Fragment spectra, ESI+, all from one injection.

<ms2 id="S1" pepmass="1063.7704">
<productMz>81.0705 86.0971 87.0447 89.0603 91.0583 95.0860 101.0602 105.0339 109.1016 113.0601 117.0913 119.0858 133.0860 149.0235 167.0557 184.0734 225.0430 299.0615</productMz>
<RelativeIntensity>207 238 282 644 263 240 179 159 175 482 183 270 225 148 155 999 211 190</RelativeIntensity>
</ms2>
Low-mass fragments fit 89.0603 C4H9O2+, 87.0447 C4H7O2+, 86.0971 C5H12N+, 81.0705 C6H9+. Possible markers: 89.0603 (polyethylene glycol unit). Elutes at 3293 s.

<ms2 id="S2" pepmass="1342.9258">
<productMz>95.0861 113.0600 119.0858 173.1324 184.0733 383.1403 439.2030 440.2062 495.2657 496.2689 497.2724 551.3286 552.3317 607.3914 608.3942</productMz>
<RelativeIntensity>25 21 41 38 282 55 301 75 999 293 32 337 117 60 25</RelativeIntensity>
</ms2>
[2M+NH4]+ of C42H63O4P, probably Tris(2,4-di-tert-butylphenyl)phosphate, CC(C)(C)c1ccc(OP(=O)(Oc2ccc(C(C)(C)C)cc2C(C)(C)C)Oc2ccc(C(C)(C)C)cc2C(C)(C)C)c(C(C)(C)C)c1. Class: Organic phosphoric acids and derivatives. This ion alone may not settle the call. Estimated probability 0.78. Elutes at 3296 s.
Peak formulas, by exact mass: m/z 184.0733 C5H15NO4P+; m/z 119.0858 C9H11+

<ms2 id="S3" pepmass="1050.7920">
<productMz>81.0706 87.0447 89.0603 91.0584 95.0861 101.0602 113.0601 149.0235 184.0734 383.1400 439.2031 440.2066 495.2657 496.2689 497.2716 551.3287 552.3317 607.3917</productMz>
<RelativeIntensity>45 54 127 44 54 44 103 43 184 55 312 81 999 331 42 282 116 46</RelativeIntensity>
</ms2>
Low-mass fragments fit 89.0603 C4H9O2+, 87.0447 C4H7O2+. Elutes at 3297 s.

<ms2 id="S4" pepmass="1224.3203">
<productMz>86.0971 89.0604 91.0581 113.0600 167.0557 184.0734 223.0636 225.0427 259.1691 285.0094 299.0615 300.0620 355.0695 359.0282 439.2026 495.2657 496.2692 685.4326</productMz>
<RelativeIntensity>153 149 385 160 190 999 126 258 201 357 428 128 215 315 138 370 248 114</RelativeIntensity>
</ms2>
Low-mass fragments fit 89.0604 C4H9O2+, 86.0971 C5H12N+. Elutes at 3297 s.

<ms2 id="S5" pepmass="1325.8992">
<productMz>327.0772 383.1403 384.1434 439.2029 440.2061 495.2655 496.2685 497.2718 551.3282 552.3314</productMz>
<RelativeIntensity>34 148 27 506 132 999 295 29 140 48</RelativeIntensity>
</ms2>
[2M+H]+ of C42H63O4P, probably Tris(2,4-di-tert-butylphenyl)phosphate, CC(C)(C)c1ccc(OP(=O)(Oc2ccc(C(C)(C)C)cc2C(C)(C)C)Oc2ccc(C(C)(C)C)cc2C(C)(C)C)c(C(C)(C)C)c1. Class: Organic phosphoric acids and derivatives. This ion alone may not settle the call. Estimated probability 0.77. Elutes at 3299 s.

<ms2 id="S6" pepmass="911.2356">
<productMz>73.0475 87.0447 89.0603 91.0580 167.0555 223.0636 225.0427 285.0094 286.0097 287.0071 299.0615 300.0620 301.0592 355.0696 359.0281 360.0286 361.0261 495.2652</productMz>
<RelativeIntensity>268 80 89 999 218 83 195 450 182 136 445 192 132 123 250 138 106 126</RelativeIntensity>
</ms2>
Low-mass fragments fit 89.0603 C4H9O2+, 87.0447 C4H7O2+. Elutes at 3302 s.

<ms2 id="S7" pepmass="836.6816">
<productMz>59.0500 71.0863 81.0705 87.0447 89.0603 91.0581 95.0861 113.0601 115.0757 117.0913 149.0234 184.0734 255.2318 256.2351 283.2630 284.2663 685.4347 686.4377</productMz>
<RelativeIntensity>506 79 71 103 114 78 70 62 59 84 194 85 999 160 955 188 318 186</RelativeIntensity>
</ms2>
Low-mass fragments fit 89.0603 C4H9O2+, 87.0447 C4H7O2+, 81.0705 C6H9+, 71.0863 C5H11+, 59.0500 C3H7O+. Elutes at 3302 s.

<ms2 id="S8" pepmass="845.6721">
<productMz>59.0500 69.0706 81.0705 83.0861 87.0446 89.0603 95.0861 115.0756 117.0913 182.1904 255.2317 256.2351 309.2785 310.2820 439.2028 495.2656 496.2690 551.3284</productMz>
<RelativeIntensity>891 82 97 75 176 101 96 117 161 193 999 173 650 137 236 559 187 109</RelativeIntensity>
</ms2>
Low-mass fragments fit 89.0603 C4H9O2+, 87.0446 C4H7O2+, 83.0861 C6H11+, 81.0705 C6H9+, 69.0706 C5H9+, 59.0500 C3H7O+. Elutes at 3308 s.

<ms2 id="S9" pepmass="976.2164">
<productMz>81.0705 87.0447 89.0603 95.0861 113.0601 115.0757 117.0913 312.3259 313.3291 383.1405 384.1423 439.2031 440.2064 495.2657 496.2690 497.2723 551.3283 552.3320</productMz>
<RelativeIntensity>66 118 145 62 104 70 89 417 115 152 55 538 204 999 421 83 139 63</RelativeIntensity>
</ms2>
Low-mass fragments fit 89.0603 C4H9O2+, 87.0447 C4H7O2+, 81.0705 C6H9+. Elutes at 3308 s.

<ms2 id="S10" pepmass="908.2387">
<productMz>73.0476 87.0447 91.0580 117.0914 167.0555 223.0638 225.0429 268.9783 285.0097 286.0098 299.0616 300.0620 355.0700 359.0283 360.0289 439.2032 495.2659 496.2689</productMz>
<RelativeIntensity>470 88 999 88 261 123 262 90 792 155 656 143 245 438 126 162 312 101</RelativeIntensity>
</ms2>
Reads as siloxane background ion. Estimated probability 0.95. Elutes at 3309 s.

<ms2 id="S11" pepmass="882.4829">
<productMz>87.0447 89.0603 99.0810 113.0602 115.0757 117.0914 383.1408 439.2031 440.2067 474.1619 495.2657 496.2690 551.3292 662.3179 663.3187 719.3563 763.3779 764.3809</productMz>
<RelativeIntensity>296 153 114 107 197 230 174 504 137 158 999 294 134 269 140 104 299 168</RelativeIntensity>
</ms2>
Low-mass fragments fit 89.0603 C4H9O2+, 87.0447 C4H7O2+. Possible markers: 89.0603 (polyethylene glycol unit). Elutes at 3309 s.

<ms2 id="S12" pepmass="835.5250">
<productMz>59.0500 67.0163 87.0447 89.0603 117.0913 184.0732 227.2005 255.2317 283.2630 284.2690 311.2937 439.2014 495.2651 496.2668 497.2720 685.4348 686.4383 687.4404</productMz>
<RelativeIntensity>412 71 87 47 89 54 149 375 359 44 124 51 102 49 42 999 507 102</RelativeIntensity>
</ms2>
Low-mass fragments fit 87.0447 C4H7O2+, 59.0500 C3H7O+. Elutes at 3311 s.

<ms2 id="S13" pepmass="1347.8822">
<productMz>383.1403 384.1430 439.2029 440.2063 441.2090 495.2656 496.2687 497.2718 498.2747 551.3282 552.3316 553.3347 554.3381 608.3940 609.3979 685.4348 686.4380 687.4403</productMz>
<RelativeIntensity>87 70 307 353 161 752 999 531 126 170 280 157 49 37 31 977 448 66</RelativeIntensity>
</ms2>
[2M+Na]+ of C42H63O4P, probably Tris(2,4-di-tert-butylphenyl)phosphate, CC(C)(C)c1ccc(OP(=O)(Oc2ccc(C(C)(C)C)cc2C(C)(C)C)Oc2ccc(C(C)(C)C)cc2C(C)(C)C)c(C(C)(C)C)c1. This ion alone may not settle the call. Estimated probability 0.76. Elutes at 3312 s.

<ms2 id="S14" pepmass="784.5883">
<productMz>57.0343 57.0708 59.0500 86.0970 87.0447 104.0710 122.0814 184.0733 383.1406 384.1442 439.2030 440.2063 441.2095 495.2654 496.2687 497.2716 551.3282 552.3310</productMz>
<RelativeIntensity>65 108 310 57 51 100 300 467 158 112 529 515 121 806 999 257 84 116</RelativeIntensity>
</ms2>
Low-mass fragments fit 122.0814 C4H12NO3+, 104.0710 C4H10NO2+, 87.0447 C4H7O2+, 86.0970 C5H12N+, 59.0500 C3H7O+, 57.0708 C4H9+, 57.0343 C3H5O+. Elutes at 3312 s.

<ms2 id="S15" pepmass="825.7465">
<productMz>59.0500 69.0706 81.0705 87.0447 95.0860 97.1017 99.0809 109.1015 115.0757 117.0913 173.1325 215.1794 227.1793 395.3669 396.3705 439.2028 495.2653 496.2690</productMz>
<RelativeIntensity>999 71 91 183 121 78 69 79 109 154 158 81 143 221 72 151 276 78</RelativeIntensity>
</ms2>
Tentative composition C58H97O2+. Estimated probability 0.77. Elutes at 3315 s.
Peak formulas, by exact mass: m/z 395.3669 C29H47+; m/z 227.1793 C17H23+; m/z 215.1794 C16H23+; m/z 173.1325 C13H17+; m/z 117.0913 C6H13O2+; m/z 115.0757 C6H11O2+; m/z 109.1015 C8H13+; m/z 99.0809 C6H11O+; m/z 97.1017 C7H13+; m/z 95.0860 C7H11+; m/z 87.0447 C4H7O2+; m/z 81.0705 C6H9+; m/z 69.0706 C5H9+; m/z 59.0500 C3H7O+

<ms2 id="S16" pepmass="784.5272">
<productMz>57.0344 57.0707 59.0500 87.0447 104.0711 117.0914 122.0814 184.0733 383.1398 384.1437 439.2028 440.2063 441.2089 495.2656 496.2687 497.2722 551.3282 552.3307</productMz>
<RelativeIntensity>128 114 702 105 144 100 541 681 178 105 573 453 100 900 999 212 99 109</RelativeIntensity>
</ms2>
Low-mass fragments fit 122.0814 C4H12NO3+, 104.0711 C4H10NO2+, 87.0447 C4H7O2+, 59.0500 C3H7O+, 57.0707 C4H9+, 57.0344 C3H5O+. Elutes at 3316 s.

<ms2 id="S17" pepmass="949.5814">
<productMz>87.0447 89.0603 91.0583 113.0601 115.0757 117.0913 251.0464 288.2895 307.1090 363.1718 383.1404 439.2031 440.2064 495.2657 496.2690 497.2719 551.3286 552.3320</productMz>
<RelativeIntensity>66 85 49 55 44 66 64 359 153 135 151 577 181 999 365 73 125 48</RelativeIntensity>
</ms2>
Low-mass fragments fit 89.0603 C4H9O2+, 87.0447 C4H7O2+. Elutes at 3316 s.

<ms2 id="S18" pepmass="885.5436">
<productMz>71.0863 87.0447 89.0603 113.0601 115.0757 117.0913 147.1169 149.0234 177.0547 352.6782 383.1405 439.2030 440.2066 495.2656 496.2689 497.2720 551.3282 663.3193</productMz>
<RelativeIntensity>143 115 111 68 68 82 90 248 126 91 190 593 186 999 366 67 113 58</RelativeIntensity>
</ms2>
Low-mass fragments fit 89.0603 C4H9O2+, 87.0447 C4H7O2+, 71.0863 C5H11+. Elutes at 3317 s.

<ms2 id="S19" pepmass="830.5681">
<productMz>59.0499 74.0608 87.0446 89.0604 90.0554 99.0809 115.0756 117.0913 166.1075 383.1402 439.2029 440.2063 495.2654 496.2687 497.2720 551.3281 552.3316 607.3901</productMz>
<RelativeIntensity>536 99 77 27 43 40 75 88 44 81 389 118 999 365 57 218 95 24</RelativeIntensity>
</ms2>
Low-mass fragments fit 87.0446 C4H7O2+, 74.0608 C3H8NO+, 59.0499 C3H7O+. Elutes at 3318 s.

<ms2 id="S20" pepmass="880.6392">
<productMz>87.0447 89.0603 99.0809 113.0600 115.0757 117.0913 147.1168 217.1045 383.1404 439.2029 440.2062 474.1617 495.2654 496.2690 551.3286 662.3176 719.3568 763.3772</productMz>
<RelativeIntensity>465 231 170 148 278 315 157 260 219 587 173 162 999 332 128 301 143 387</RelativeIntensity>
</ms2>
Low-mass fragments fit 89.0603 C4H9O2+, 87.0447 C4H7O2+. Possible markers: 89.0603 (polyethylene glycol unit). Elutes at 3320 s.

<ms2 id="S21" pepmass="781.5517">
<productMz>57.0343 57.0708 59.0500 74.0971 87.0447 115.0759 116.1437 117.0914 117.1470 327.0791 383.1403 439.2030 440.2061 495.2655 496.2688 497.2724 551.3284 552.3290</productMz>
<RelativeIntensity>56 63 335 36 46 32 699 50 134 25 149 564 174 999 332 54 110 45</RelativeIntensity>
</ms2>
Low-mass fragments fit 116.1437 C7H18N+, 59.0500 C3H7O+, 57.0708 C4H9+, 57.0343 C3H5O+. Elutes at 3320 s.

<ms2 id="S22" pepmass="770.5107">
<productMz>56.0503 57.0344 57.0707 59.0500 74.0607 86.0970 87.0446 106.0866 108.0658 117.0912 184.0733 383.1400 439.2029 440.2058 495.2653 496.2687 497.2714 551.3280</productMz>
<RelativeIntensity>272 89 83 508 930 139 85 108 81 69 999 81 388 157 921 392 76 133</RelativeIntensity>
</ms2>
Low-mass fragments fit 108.0658 C3H10NO3+, 106.0866 C4H12NO2+, 87.0446 C4H7O2+, 86.0970 C5H12N+, 74.0607 C3H8NO+, 59.0500 C3H7O+, 57.0707 C4H9+, 57.0344 C3H5O+, 56.0503 C3H6N+. Elutes at 3320 s.

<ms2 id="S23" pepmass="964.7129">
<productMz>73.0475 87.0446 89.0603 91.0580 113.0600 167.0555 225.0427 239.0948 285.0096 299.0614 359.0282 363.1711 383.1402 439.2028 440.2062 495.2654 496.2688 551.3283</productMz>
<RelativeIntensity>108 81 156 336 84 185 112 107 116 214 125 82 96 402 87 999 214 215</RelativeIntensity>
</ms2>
Low-mass fragments fit 89.0603 C4H9O2+, 87.0446 C4H7O2+. Possible markers: 89.0603 (polyethylene glycol unit). Elutes at 3321 s.

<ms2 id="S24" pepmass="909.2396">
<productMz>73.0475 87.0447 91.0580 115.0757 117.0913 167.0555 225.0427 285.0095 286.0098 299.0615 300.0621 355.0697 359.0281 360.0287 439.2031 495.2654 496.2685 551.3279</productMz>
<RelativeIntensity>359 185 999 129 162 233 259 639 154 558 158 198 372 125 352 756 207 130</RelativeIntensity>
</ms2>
Low-mass fragments fit 87.0447 C4H7O2+. Elutes at 3322 s.

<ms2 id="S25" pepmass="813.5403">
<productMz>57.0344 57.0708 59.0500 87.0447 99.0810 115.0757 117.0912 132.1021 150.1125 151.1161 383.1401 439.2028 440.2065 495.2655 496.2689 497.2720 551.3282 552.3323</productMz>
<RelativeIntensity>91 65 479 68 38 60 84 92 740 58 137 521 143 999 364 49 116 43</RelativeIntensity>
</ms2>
Low-mass fragments fit 150.1125 C6H16NO3+, 87.0447 C4H7O2+, 59.0500 C3H7O+, 57.0708 C4H9+, 57.0344 C3H5O+. Elutes at 3324 s.

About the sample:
Organism: Theonella swinhoei
Acquired on: Q Exactive
This injection: strain: yellow chemotype
Project: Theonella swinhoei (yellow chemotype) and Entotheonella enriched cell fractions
